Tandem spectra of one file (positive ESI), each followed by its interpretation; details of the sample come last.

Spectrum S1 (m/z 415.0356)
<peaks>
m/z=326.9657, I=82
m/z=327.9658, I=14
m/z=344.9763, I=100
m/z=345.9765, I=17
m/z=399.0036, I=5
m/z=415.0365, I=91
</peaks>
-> Reads as inorganic or metal-containing ion. Eluted at 3329 s.

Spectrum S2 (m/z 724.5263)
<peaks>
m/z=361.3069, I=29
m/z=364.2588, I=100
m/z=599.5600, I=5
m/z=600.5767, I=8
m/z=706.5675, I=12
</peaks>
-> Best ion formula, uncertain: C41H75NO7P+. Eluted at 3358 s.

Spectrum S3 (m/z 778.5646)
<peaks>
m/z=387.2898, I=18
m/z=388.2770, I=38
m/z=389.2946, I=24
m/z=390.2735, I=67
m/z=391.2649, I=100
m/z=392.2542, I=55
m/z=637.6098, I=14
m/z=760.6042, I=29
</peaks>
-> Best ion formula, uncertain: C45H79NO7P+. What was isolated is the M+2 isotope of that ion. Eluted at 3367 s.

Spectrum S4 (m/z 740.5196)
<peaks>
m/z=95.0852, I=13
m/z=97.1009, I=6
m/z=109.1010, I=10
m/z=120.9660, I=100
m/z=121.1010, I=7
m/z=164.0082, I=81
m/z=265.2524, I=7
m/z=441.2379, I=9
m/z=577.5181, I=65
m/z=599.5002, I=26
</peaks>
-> Assigned ions: 599.5002 C37H68NaO4+, 164.0082 C2H8NNaO4P+, 109.1010 C8H13+, 95.0852 C7H11+. The ion is C39H76NNaO8P+. Class: Glycerophospholipids. Eluted at 3375 s.

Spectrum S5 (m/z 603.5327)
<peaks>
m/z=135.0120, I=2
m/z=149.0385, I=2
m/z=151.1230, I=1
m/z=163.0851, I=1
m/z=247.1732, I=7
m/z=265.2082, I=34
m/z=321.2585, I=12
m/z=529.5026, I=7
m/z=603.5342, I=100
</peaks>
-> The ion is C39H71O4+. This scan alone may not settle the call. Eluted at 3384 s.

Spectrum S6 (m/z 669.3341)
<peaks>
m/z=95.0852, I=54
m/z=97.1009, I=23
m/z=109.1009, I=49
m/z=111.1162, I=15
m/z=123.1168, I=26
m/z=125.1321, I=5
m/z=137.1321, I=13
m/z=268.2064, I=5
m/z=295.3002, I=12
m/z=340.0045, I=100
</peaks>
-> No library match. No confident formula. By mass alone: 123.1168 C9H15+, 111.1162 C8H15+, 109.1009 C8H13+, 97.1009 C7H13+, 95.0852 C7H11+. Eluted at 3386 s.

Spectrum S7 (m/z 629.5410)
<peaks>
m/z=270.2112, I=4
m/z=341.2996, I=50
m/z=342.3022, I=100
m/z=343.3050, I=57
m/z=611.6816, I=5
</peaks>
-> Best ion formula, uncertain: C41H71O4+. What was isolated is the M+2 isotope of that ion. Eluted at 3418 s.

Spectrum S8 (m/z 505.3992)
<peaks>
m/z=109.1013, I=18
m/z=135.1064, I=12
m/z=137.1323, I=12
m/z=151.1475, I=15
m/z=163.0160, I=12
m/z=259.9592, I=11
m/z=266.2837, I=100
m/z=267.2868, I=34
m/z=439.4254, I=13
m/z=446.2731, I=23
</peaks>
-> Main product ions: 266.2837 C18H36N+, 151.1475 C11H19+, 137.1323 C10H17+, 109.1013 C8H13+. Best ion formula, uncertain: C30H53N2O4+. Eluted at 3429 s.

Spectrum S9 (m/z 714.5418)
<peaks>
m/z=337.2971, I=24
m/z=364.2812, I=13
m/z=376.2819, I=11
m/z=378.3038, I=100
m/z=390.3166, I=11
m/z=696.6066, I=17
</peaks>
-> The ion is C40H77NO7P+. Class: Glycerophospholipids. This scan alone may not settle the call. Eluted at 3437 s.

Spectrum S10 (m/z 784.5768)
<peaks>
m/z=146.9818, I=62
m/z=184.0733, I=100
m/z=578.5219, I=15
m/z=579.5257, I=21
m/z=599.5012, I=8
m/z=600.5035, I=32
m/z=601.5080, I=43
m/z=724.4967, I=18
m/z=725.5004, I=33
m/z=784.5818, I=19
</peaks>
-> Best ion formula, uncertain: C42H84NNaO8P+. Eluted at 3440 s.

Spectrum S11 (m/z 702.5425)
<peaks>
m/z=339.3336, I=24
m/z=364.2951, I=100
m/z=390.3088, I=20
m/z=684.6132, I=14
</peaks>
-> Best ion formula, uncertain: C39H77NO7P+. This scan alone may not settle the call. Eluted at 3457 s.

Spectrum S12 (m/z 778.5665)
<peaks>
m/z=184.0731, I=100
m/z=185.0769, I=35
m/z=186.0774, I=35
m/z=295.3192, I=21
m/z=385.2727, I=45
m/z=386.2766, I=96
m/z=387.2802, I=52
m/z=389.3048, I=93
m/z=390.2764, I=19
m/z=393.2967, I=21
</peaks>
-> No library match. No confident formula. Eluted at 3457 s.

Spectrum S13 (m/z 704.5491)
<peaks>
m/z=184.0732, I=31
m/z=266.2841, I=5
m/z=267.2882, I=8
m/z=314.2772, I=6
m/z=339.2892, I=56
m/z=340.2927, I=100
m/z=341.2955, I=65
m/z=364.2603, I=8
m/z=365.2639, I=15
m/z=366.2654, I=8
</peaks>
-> Best ion formula, uncertain: C39H77NO7P+. What was isolated is the M+2 isotope of that ion. Eluted at 3462 s.

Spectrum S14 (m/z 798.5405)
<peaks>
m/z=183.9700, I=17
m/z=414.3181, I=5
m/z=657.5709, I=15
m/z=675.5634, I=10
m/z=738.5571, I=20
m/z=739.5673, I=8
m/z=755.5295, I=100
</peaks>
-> Best ion formula, uncertain: C45H78NNaO7P+. This scan alone may not settle the call. Eluted at 3464 s.

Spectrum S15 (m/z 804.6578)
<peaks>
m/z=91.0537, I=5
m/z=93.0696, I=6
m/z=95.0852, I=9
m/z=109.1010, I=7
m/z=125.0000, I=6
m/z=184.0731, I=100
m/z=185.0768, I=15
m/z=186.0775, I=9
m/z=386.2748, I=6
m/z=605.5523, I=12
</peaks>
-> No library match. No confident formula. By mass alone: 109.1010 C8H13+, 95.0852 C7H11+, 93.0696 C7H9+, 91.0537 C7H7+. Eluted at 3478 s.

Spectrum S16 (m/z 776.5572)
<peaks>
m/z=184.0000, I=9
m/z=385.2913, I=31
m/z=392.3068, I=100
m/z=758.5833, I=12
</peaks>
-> Best ion formula, uncertain: C45H79NO7P+. This scan alone may not settle the call. Eluted at 3481 s.

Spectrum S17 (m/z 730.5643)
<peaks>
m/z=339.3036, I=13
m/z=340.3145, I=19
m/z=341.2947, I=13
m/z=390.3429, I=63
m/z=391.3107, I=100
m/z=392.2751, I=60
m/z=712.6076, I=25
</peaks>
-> Best ion formula, uncertain: C41H79NO7P+. What was isolated is the M+2 isotope of that ion. Eluted at 3483 s.

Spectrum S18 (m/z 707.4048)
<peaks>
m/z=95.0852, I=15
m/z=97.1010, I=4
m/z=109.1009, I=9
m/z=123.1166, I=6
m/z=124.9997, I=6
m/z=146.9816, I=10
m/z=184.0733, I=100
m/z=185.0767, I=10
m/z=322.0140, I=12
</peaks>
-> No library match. No confident formula. By mass alone: 123.1166 C9H15+, 109.1009 C8H13+, 95.0852 C7H11+. Eluted at 3498 s.

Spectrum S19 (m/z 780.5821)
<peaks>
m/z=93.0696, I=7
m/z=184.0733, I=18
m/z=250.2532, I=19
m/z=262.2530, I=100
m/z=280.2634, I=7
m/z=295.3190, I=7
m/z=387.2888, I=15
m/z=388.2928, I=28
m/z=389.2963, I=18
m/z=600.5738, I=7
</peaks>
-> Best ion formula, uncertain: C45H81NO7P+. What was isolated is the M+2 isotope of that ion. Eluted at 3502 s.

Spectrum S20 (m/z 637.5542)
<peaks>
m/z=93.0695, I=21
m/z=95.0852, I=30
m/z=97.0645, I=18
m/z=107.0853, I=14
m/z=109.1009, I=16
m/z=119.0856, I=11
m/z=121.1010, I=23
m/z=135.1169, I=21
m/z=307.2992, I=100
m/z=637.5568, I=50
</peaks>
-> Main product ions: 307.2992 C21H39O+, 135.1169 C10H15+, 121.1010 C9H13+, 97.0645 C6H9O+, 95.0852 C7H11+, 93.0695 C7H9+. Best ion formula, uncertain: C43H73O3+. Eluted at 3509 s.

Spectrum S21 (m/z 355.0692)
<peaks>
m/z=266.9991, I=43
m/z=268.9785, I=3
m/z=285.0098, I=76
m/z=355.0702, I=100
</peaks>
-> Reads as siloxane background ion. Eluted at 3517 s.

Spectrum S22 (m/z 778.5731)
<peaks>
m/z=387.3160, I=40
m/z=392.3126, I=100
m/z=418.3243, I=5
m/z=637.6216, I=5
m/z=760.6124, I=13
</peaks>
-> The ion is C45H81NO7P+. This scan alone may not settle the call. Eluted at 3521 s.

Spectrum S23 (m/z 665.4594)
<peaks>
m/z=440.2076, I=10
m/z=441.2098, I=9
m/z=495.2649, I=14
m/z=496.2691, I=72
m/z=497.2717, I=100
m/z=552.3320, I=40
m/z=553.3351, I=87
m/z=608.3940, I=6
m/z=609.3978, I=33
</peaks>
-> The ion is C42H64O4P+. What was isolated is the M+2 isotope of that ion. Eluted at 3521 s.

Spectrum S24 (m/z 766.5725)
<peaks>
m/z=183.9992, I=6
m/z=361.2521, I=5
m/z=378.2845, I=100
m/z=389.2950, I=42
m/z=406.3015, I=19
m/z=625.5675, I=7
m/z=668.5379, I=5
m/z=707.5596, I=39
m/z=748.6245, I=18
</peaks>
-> Fragments: 668.5379 C39H75NO5P+, 625.5675 C39H78O3P+. Best ion formula, uncertain: C44H81NO7P+. Eluted at 3535 s.

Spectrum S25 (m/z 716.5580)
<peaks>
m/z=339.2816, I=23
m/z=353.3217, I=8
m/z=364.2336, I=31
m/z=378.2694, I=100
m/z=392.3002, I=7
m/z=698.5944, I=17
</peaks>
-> Best ion formula, uncertain: C40H79NO7P+. Eluted at 3549 s.

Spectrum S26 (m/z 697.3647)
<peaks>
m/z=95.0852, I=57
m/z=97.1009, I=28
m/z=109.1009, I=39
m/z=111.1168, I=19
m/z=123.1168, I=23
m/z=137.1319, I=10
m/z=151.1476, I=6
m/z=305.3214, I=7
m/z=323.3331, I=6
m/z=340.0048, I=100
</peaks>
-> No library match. No confident formula. By mass alone: 123.1168 C9H15+, 111.1168 C8H15+, 109.1009 C8H13+, 97.1009 C7H13+, 95.0852 C7H11+. Eluted at 3555 s.

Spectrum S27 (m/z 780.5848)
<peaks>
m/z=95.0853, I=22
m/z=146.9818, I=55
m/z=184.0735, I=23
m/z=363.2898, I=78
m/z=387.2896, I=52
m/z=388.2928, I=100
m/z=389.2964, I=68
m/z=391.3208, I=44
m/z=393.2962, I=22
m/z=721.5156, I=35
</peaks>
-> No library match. No confident formula. By mass alone: 95.0853 C7H11+. Eluted at 3570 s.

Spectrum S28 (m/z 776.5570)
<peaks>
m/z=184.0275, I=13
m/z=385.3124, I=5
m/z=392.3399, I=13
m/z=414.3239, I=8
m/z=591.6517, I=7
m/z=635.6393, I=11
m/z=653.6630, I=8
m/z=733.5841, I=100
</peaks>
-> The ion is C43H80NNaO7P+. This ion alone may not settle the call. Eluted at 3572 s.

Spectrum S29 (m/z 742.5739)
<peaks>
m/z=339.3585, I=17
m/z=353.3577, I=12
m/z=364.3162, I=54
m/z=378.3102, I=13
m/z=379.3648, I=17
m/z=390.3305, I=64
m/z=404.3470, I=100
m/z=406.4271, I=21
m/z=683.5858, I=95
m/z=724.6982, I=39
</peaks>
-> Best ion formula, uncertain: C42H81NO7P+. This scan alone may not settle the call. Eluted at 3582 s.

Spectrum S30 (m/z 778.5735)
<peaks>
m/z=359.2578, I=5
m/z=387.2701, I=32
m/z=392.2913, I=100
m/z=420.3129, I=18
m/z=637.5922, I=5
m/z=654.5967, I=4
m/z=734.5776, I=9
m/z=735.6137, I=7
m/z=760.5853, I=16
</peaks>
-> Main product ions: 637.5922 C44H77O2+, 392.2913 C20H43NO4P+, 359.2578 C23H35O3+. Best ion formula, uncertain: C45H81NO7P+. Class: Glycerophospholipids. Eluted at 3587 s.

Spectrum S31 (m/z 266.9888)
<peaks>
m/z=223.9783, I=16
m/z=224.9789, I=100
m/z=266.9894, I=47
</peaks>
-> Reads as inorganic or metal-containing ion. Eluted at 3593 s.

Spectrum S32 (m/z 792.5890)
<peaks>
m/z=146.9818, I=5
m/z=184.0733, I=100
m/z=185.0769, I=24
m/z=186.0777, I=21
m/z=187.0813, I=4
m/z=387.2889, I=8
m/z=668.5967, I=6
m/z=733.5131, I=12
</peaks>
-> C46H83NO7P+; most likely C46H82NO7P as [M+H]+. No structure assigned. Class: Glycerophospholipids. This scan alone may not settle the call. Eluted at 3607 s.

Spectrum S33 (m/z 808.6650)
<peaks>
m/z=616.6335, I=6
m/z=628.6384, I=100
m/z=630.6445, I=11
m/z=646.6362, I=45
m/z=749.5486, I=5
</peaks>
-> C48H90NO8+; most likely C48H89NO8 as [M+H]+. No structure assigned. Class: Sphingolipids. This scan alone may not settle the call. Eluted at 3619 s.

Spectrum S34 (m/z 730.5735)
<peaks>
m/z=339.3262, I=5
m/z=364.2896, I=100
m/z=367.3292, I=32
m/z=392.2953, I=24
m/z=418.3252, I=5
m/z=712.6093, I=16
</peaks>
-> Assigned ions: 392.2953 C27H38NO+, 339.3262 C22H43O2+. Best ion formula, uncertain: C41H81NO7P+. Class: Glycerophospholipids. Eluted at 3626 s.

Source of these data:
Source: Homo sapiens
Instrument: LTQ Orbitrap Velos
Preparation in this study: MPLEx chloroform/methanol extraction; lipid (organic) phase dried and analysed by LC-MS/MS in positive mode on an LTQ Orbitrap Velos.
Method: lipidomics, positive mode
Treatment: MERS-CoV delta35 mutant infection
Time: 0 hours
Material: Calu-3 2B4 cells
Title: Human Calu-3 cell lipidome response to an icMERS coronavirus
